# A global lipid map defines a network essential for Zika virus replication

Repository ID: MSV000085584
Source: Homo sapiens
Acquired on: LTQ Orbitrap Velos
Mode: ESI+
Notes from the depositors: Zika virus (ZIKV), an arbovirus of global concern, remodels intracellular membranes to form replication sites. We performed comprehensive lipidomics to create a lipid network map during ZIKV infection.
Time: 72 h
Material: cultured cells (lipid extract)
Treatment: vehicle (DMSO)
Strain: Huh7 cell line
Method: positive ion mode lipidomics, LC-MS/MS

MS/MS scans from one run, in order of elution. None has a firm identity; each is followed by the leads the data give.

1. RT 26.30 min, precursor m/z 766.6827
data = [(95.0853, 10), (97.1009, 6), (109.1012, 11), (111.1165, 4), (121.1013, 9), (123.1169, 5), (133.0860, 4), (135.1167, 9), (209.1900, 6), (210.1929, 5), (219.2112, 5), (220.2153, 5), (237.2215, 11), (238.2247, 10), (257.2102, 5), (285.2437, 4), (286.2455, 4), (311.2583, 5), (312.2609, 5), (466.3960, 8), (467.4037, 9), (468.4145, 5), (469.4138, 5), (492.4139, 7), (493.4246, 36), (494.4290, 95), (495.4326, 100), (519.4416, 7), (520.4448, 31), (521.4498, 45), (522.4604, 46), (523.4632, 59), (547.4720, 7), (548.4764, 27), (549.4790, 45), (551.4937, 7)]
By mass alone: 135.1167 C10H15+, 123.1169 C9H15+, 121.1013 C9H13+, 109.1012 C8H13+, 97.1009 C7H13+, 95.0853 C7H11+. No confident formula. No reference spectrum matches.

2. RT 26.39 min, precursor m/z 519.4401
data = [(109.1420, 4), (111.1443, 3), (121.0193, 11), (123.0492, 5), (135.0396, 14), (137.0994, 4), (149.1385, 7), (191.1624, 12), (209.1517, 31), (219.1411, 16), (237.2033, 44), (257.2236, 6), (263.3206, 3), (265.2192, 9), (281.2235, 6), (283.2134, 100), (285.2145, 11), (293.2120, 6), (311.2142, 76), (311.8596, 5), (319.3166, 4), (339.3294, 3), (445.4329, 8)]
The ion is C33H59O4+. This scan alone may not settle the call. Some main peaks are unassigned, so the spectrum may be mixed.

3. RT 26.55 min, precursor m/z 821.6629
data = [(93.0698, 1), (95.0854, 3, "C7H11+"), (97.1010, 1, "C7H13+"), (109.1012, 2, "C8H13+"), (111.0805, 1, "C7H11O+"), (121.1012, 3, "C9H13+"), (123.1171, 1, "C9H15+"), (135.1172, 3, "C10H15+"), (137.1326, 1, "C10H17+"), (149.1327, 1, "C11H17+"), (163.1479, 1), (191.1798, 1), (209.1906, 1, "C14H25O+"), (219.2111, 1, "C16H27+"), (237.2215, 2, "C16H29O+"), (283.2274, 1, "C17H31O3+"), (311.2586, 3, "C19H35O3+"), (337.2747, 1), (517.4252, 1), (519.4419, 8, "C33H59O4+"), (521.4592, 1), (539.4081, 2), (541.4241, 9), (543.4402, 1), (545.4573, 11, "C35H61O4+"), (547.4738, 6, "C35H63O4+"), (567.4396, 17), (569.4547, 6), (571.4717, 1), (573.4886, 6, "C37H65O4+"), (575.5029, 1), (593.4564, 1, "C37H62NaO4+"), (595.4707, 7), (597.4873, 1), (621.4858, 1, "C39H66NaO4+"), (821.6646, 100, "C51H90NaO6+ precursor")]
Ion C51H90NaO6+, likely [M+Na]+ of C51H90O6; structure open. (p = 0.89)

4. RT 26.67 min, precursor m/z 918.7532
data = [(311.2312, 10), (545.5463, 5), (571.5569, 5), (573.5389, 100, "C42H69+"), (574.2263, 5), (575.5964, 5), (621.5781, 15), (647.6554, 17), (649.6930, 9), (901.8320, 56)]
Best ion formula, uncertain: C59H100NO6+.

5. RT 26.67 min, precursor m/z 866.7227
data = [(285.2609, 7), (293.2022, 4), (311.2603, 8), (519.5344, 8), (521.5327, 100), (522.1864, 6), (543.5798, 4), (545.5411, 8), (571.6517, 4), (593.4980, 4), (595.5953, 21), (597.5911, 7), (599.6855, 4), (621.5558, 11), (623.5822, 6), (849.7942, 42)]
Best ion formula, uncertain: C55H96NO6+.

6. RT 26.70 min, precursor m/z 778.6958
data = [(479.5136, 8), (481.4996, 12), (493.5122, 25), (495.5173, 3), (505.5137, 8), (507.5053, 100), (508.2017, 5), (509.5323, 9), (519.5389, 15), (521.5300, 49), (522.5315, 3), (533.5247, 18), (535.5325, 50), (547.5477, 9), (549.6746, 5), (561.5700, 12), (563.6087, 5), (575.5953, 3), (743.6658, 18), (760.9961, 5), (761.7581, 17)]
The ion is C48H92NO6+. This scan alone may not settle the call.

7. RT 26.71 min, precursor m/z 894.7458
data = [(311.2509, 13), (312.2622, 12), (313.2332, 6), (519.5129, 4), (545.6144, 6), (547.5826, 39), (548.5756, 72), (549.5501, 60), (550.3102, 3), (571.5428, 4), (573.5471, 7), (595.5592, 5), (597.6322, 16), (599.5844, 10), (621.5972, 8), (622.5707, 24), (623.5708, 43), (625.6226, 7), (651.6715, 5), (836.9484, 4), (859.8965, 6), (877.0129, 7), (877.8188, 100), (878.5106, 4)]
Best ion formula, uncertain: C57H98NO6+. What was isolated is the M+2 isotope of that ion. (p = 0.56)

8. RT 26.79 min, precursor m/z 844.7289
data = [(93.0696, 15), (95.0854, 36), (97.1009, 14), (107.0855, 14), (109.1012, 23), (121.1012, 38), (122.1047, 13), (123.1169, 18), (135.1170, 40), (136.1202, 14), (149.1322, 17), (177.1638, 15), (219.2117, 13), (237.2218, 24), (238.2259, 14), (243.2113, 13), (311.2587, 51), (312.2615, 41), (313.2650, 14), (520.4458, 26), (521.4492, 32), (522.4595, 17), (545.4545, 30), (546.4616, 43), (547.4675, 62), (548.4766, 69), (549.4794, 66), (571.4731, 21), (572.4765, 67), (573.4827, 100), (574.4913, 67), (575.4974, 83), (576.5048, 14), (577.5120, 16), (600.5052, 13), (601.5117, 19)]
Best ion formula, uncertain: C53H96NO6+. What was isolated is the M+2 isotope of that ion.
